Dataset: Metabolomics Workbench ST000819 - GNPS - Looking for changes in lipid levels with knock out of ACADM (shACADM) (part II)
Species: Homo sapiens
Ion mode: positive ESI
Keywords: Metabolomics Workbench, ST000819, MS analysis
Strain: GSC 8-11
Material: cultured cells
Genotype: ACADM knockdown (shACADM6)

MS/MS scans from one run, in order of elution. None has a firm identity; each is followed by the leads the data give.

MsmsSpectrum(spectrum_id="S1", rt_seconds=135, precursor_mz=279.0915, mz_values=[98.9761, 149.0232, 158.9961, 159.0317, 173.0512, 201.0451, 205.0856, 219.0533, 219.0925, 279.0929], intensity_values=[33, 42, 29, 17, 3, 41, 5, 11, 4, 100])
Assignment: Likely metal adduct ion. Confidence 0.56.

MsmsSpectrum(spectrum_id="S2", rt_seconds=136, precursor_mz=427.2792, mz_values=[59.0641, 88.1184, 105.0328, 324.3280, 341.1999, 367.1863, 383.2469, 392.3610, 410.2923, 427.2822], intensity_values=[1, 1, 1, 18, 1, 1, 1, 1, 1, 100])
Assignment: Tentative composition C25H40NaO4+. This ion alone may not settle the call.

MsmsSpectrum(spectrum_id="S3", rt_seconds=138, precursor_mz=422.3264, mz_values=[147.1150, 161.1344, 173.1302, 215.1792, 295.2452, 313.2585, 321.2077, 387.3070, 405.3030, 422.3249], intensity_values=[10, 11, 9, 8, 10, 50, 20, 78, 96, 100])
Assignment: Tentative composition C25H44NO4+. This scan alone may not settle the call.

MsmsSpectrum(spectrum_id="S4", rt_seconds=139, precursor_mz=672.5253, mz_values=[89.0611, 133.0850, 177.1125, 285.2744, 309.1891, 459.2788, 489.3560, 613.3451, 655.4977, 672.5233], intensity_values=[1, 2, 1, 1, 1, 2, 5, 7, 15, 100], assignment=["", "C6H13O3+", "C8H17O4+", "", "C14H29O7+", "C20H43O11+", "", "", "C34H71O11+ (NH3 lost)", "C34H74NO11+ (precursor)"])
Assignment: Tentatively CCCCCCCCCCCCCCOCCOCCOCCOCCOCCOCCOCCOCCOCCOCCO or a related isomer (C34H70O11, [M+NH4]+). Confidence 0.54.
Possible structures for C34H70O11 [M+NH4]+ (probability): 54% CCCCCCCCCCCCCCOCCOCCOCCOCCOCCOCCOCCOCCOCCOCCO; 46% not listed

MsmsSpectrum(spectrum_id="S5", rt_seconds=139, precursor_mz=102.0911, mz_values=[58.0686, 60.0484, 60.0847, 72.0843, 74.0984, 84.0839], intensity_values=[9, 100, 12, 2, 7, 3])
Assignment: Tentative composition C5H12NO+. Some main peaks are unassigned, so the spectrum may be mixed.

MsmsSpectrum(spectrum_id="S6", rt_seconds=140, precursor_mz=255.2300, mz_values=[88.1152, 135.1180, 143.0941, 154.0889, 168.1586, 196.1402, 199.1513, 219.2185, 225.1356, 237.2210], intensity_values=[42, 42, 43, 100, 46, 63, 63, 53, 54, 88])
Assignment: Tentative composition C16H31O2+. This scan alone may not settle the call.

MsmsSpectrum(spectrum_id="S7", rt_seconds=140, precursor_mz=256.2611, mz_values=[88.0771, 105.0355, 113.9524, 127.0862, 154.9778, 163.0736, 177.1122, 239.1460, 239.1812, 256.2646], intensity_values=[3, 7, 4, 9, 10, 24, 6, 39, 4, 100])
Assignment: Tentative composition C16H34NO+. The call may need more than this one scan.

MsmsSpectrum(spectrum_id="S8", rt_seconds=140, precursor_mz=315.2521, mz_values=[88.1147, 121.1036, 139.1120, 185.1160, 241.1797, 244.2190, 256.2635, 280.2368, 298.2020, 315.2538], intensity_values=[12, 15, 25, 72, 53, 11, 15, 44, 17, 100], assignment=["", "", "C9H15O+ (C9H20O3 lost)", "C10H17O3+ (C8H18O lost)", "C14H25O3+ (C4H10O lost)", "C18H28+•", "", "", "", "C18H35O4+ (precursor)"])
Assignment: [M+H]+ of C18H34O4; best candidate, uncertain: Dibutyl sebacate, CCCCOC(=O)CCCCCCCCC(=O)OCCCC. Confidence 0.58.
Possible structures for C18H34O4 [M+H]+ (probability): 58% Dibutyl sebacate, CCCCOC(=O)CCCCCCCCC(=O)OCCCC; 3% 10-octoxy-10-oxodecanoic acid, CCCCCCCCOC(=O)CCCCCCCCC(=O)O; 39% not listed

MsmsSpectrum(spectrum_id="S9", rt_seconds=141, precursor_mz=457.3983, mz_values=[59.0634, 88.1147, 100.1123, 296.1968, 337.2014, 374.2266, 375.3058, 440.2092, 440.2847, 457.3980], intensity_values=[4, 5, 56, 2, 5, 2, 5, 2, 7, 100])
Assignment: Small ions: 100.1123 C6H14N+. Formula candidates: C26H53N2O4+ 0.14. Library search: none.

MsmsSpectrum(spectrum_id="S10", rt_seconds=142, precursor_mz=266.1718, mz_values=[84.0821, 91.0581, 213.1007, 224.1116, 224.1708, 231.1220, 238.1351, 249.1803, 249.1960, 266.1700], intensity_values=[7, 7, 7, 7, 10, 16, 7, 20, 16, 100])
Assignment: Formula: undetermined. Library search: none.

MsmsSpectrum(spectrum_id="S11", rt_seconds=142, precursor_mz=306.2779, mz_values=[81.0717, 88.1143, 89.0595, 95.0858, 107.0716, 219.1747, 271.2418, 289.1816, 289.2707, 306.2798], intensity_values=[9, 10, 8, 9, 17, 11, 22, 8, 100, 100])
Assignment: Mass differences fit H2O + NH3 to 271.2418. Small ions: 95.0858 C7H11+, 89.0595 C4H9O2+. Formula: undetermined. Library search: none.

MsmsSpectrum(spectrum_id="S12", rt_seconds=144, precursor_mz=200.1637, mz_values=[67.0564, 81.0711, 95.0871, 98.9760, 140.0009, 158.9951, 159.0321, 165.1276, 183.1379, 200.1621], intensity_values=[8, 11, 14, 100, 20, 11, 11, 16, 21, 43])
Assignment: Tentative composition C11H22NO2+. The call may need more than this one scan. Some main peaks are unassigned, so the spectrum may be mixed.

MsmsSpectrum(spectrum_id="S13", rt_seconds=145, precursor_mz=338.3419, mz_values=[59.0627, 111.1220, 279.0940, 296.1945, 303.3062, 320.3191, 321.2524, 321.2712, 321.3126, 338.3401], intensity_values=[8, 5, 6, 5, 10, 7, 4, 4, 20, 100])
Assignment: Tentative composition C22H44NO+.

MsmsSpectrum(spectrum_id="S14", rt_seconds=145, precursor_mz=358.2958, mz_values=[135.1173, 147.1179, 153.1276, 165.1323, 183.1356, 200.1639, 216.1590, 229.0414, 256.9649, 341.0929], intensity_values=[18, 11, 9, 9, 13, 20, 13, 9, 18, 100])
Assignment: Small ions: 135.1173 C10H15+. Formula: undetermined. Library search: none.

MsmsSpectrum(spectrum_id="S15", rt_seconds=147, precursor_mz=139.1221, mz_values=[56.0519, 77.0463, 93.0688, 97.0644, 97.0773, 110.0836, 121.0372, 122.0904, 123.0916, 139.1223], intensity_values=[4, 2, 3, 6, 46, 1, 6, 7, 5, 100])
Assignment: Tentative composition C8H15N2+. The call may need more than this one scan.

MsmsSpectrum(spectrum_id="S16", rt_seconds=147, precursor_mz=348.2874, mz_values=[98.9861, 113.0598, 176.9837, 239.2360, 253.0047, 306.1457, 313.2752, 331.0014, 331.2820, 348.2864], intensity_values=[3, 4, 3, 3, 3, 3, 14, 6, 14, 100], assignment=["", "C6H9O2+", "", "C16H31O+ (C4H8NNaO lost)", "", "", "", "", "", "C20H39NNaO2+ (precursor)"])
Assignment: Tentative composition C20H39NNaO2+. This ion alone may not settle the call. Confidence 0.75.

MsmsSpectrum(spectrum_id="S17", rt_seconds=149, precursor_mz=452.3933, mz_values=[89.0610, 133.0869, 177.1159, 239.1488, 280.2942, 308.2991, 379.3422, 392.2878, 435.3687, 452.3909], intensity_values=[8, 10, 5, 67, 5, 8, 6, 10, 45, 100], assignment=["", "", "", "C10H23O6+", "", "", "", "", "C24H51O6+ (NH3 lost)", "C24H54NO6+ (precursor)"])
Assignment: Tentatively CCCCCCCCCCCCCCOCCOCCOCCOCCOCCO or a related isomer (C24H50O6, [M+NH4]+). Confidence 0.50.
Possible structures for C24H50O6 [M+NH4]+ (probability): 43% CCCCCCCCCCCCCCOCCOCCOCCOCCOCCO; 5% CCCCCCCCCCCCC(C)OCCOCCOCCOCCOCCO (in silico); 52% not listed

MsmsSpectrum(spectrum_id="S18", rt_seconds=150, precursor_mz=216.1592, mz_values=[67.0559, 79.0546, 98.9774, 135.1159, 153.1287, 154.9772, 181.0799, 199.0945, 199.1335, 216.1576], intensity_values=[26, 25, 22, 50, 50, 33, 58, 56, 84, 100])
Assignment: The ion is C11H22NO3+.

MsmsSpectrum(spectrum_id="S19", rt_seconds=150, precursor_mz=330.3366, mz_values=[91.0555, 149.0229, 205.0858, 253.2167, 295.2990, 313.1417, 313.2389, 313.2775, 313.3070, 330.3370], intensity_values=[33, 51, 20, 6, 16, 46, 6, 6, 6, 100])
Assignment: Tentative composition C20H44NO2+.

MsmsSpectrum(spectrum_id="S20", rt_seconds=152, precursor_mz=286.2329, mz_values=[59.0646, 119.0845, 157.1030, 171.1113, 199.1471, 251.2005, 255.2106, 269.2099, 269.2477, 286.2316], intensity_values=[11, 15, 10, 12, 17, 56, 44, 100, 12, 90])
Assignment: Formula: undetermined. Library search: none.

MsmsSpectrum(spectrum_id="S21", rt_seconds=152, precursor_mz=327.3364, mz_values=[98.9861, 152.0607, 153.0710, 174.9911, 215.0277, 250.9969, 251.0427, 282.2771, 310.3076, 327.3365], intensity_values=[12, 7, 7, 6, 7, 8, 8, 100, 6, 92], assignment=["", "", "", "", "", "", "", "C18H36NO+ (C2H7N lost)", "C20H40NO+ (NH3 lost)", "C20H43N2O+ (precursor)"])
Assignment: Ion C20H43N2O+, likely [M+H]+ of C20H42N2O; structure open. Confidence 0.76.

MsmsSpectrum(spectrum_id="S22", rt_seconds=152, precursor_mz=336.3264, mz_values=[81.0704, 95.0842, 149.1309, 151.0932, 235.2388, 280.2719, 301.2870, 319.1905, 319.2987, 336.3259], intensity_values=[4, 5, 5, 4, 4, 4, 12, 3, 45, 100], assignment=["C6H9+", "C7H11+", "", "", "", "", "C22H37+ (H2O + NH3 lost)", "", "C22H39O+ (NH3 lost)", "C22H42NO+ (precursor)"])
Assignment: Tentative composition C22H42NO+. Confidence 0.80.

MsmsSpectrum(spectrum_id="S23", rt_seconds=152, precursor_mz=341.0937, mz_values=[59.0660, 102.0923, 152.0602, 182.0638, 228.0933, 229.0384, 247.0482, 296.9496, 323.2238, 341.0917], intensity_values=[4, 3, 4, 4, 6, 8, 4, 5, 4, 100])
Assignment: Ion C19H18O4P+, likely [M+H]+ of C19H17O4P; structure open.

MsmsSpectrum(spectrum_id="S24", rt_seconds=153, precursor_mz=398.3270, mz_values=[88.1126, 121.1031, 131.0856, 187.1475, 271.2424, 289.2538, 363.2933, 380.3315, 381.2975, 381.3264], intensity_values=[14, 15, 12, 13, 24, 78, 24, 12, 100, 18], assignment=["", "", "C10H11+", "C14H19+", "C20H31+ (C3H13NO4 lost)", "C20H33O+ (C3H11NO3 lost)", "", "", "C23H41O4+ (NH3 lost)", ""])
Assignment: Ion C23H44NO4+, likely [M+NH4]+ of C23H40O4; structure open. This scan alone may not settle the call. Confidence 0.77.

MsmsSpectrum(spectrum_id="S25", rt_seconds=153, precursor_mz=637.3058, mz_values=[337.0204, 393.0883, 469.1160, 525.1778, 581.2390, 637.3038], intensity_values=[4, 4, 2, 11, 43, 100], assignment=["", "C15H23O8P2+", "", "C25H35O8P2+ (C8H16 lost)", "C29H43O8P2+ (C4H8 lost)", "C33H51O8P2+ (precursor)"])
Assignment: Tentative composition C33H51O8P2+. This ion alone may not settle the call. Confidence 0.68.

MsmsSpectrum(spectrum_id="S26", rt_seconds=155, precursor_mz=282.2785, mz_values=[55.0587, 57.0730, 69.0719, 83.0878, 135.1171, 163.1486, 180.9805, 247.2401, 265.2513, 282.2782], intensity_values=[3, 2, 3, 3, 3, 3, 3, 11, 15, 100], assignment=["", "", "", "", "C10H15+ (C8H21NO lost)", "", "", "C18H31+ (H2O + NH3 lost)", "C18H33O+ (NH3 lost)", "C18H36NO+ (precursor)"])
Assignment: Ion C18H36NO+, likely [M+H]+ of C18H35NO; structure open. Confidence 0.76.

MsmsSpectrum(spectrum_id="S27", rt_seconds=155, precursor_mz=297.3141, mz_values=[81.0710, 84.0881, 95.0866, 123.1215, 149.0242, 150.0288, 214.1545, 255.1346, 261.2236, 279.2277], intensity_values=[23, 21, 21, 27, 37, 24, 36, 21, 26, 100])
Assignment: Tentative composition C20H41O+. This ion alone may not settle the call.

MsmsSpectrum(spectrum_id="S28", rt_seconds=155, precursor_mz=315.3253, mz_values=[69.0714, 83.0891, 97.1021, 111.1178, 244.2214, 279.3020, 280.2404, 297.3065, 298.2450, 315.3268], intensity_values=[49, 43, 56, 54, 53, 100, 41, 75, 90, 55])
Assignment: Ion C20H43O2+, likely [M+H]+ of C20H42O2; structure open. Some main peaks are unassigned, so the spectrum may be mixed.

MsmsSpectrum(spectrum_id="S29", rt_seconds=157, precursor_mz=496.4195, mz_values=[89.0627, 133.0835, 177.1086, 283.1759, 285.2750, 362.2282, 436.2539, 479.3961, 479.4844, 496.4204], intensity_values=[4, 6, 5, 18, 5, 5, 11, 41, 6, 100], assignment=["", "", "", "C12H27O7+", "", "", "", "C26H55O7+ (NH3 lost)", "", "C26H58NO7+ (precursor)"])
Assignment: Tentative composition C26H58NO7+. The call may need more than this one scan. Confidence 0.57.
Possible structures for C26H54O7 [M+NH4]+ (probability): 20% 3,6,9,12,15,18-Hexaoxadotriacontan-1-ol, CCCCCCCCCCCCCCOCCOCCOCCOCCOCCOCCO; 80% not listed

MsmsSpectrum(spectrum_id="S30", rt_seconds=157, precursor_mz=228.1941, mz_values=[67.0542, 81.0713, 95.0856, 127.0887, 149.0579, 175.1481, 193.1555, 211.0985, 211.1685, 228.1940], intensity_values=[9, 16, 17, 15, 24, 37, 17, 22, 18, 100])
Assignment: The ion is C13H26NO2+.

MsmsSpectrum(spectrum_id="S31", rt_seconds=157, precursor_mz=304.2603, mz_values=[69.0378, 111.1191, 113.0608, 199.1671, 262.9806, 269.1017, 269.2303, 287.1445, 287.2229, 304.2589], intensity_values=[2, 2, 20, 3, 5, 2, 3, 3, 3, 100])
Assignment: The ion is C18H35NNaO+. This ion alone may not settle the call.

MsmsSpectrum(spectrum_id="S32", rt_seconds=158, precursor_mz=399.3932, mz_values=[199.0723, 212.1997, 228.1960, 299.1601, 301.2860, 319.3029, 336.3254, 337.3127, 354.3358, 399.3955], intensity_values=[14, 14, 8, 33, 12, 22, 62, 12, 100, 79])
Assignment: Mass differences fit C2H7N to 354.3358. Formula: undetermined. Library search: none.

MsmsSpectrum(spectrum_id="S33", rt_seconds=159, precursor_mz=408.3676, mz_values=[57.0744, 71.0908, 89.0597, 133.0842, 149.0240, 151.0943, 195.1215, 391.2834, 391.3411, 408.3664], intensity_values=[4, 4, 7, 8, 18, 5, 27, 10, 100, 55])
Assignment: Mass differences fit NH3 to 391.3411. Small ions: 89.0597 C4H9O2+. Formula: undetermined. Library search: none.

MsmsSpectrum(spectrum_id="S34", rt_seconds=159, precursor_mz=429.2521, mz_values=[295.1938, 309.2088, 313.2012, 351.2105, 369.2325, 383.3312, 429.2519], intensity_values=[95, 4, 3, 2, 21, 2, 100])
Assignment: Mass differences fit C2H4O2 to 369.2325. Formula candidates: C20H37N4O4S+ 0.12. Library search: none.
